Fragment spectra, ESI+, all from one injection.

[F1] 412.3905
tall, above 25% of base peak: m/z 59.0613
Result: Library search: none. Ranked ion formulas (unconfirmed): C24H50N3O2+ 0.76. Top candidate: [M+H]+ of C24H49N3O2. Small ions: 59.0613 C2H7N2+. RT 146 s.

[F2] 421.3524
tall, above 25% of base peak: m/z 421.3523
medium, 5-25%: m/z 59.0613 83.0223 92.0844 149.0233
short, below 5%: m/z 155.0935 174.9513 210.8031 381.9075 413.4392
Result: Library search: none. No formula scored well. Small ions: 155.0935 C6H11N4O+, 59.0613 C2H7N2+. RT 225 s.

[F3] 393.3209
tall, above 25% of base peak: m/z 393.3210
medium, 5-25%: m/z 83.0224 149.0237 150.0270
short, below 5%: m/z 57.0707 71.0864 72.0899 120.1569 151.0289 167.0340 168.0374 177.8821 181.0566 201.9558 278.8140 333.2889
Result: Tentative composition C20H42N4NaO2+. Another ion of the same compound would help confirm this. RT 160 s.

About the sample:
Source: Homo sapiens
Study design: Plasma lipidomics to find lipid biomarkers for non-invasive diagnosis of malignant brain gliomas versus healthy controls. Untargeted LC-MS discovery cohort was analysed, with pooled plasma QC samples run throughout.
Extract: chloroform/methanol (2:1)
Material: plasma
Method: positive mode (ESI+)
Dataset: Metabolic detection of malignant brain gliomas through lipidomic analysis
